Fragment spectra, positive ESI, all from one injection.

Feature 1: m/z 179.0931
95.060 252 <C5H7N2+ (loss of C3H4N2O)>
97.076 170 <C5H9N2+ (loss of C3H2N2O)>
111.969 198
119.049 146
135.117 154
137.083 999 <C6H9N4+ (loss of C2H2O)>
138.103 118
139.098 153
161.082 160 <C8H9N4+ (loss of H2O)>
179.093 219 <C8H11N4O+ (precursor)>
-> Ion formula probably C8H11N4O+. (p = 0.59). Retention time: 7.0 min.

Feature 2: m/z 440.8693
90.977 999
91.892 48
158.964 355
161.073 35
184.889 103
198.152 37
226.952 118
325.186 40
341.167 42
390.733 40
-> Likely inorganic or metal-containing ion. (p = 0.80). Retention time: 7.1 min.

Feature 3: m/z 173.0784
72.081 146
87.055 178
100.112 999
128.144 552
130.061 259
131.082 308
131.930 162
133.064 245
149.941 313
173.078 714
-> By mass alone: 131.082 C5H11N2O2+. No confident formula. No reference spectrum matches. Retention time: 7.1 min.

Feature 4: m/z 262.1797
57.070 50 <C4H9+>
58.066 261 <C3H8N+>
80.948 163
82.945 62
95.085 50 <C7H11+>
147.134 60
170.195 70
176.987 55
189.091 99 <C12H13O2+ (loss of C4H11N)>
262.180 999 <C16H24NO2+ (precursor)>
-> Likely formula C16H23NO2 ([M+H]+, ion C16H24NO2+). (p = 0.75). Retention time: 7.1 min.

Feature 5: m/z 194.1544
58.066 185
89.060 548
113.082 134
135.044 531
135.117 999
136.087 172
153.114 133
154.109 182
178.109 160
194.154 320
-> Ion formula probably C12H20NO+. A better scan would help confirm this. Retention time: 7.2 min.

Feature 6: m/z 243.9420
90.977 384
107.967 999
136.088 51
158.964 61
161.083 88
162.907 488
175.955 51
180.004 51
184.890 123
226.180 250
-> Likely inorganic or metal-containing ion. (p = 0.80). Retention time: 7.2 min.

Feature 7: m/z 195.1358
89.060 663
113.082 920 <C4H9N4+ (loss of C4H6N2)>
135.117 520
137.083 741 <C6H9N4+ (loss of C2H6N2)>
149.083 383 <C7H9N4+ (loss of CH6N2)>
154.109 999 <C6H12N5+ (loss of C2H3N)>
155.093 688
178.109 882 <C8H12N5+ (loss of NH3)>
179.093 560
195.136 363 <C8H15N6+ (precursor)>
-> Ion formula probably C8H15N6+. (p = 0.55). Retention time: 7.5 min.

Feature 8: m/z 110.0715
58.053 58
68.050 80 <C4H6N+ (loss of CH2N2)>
69.045 274 <C3H5N2+ (loss of C2H3N)>
70.065 107 <C4H8N+ (loss of CN2)>
81.045 93 <C4H5N2+ (loss of CH3N)>
83.061 85 <C4H7N2+ (loss of HCN)>
88.004 276
93.045 54 <C5H5N2+ (loss of NH3)>
97.010 89
110.072 999 <C5H8N3+ (precursor)>
-> The ion is C5H8N3+. (p = 1.00). Retention time: 8.1 min.

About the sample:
MS platform: Q Exactive
Study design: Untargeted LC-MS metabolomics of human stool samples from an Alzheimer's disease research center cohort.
Run details: run type: blank
Title: U19 Stanford ADRC Samples
Tags: metabolomics, stool samples
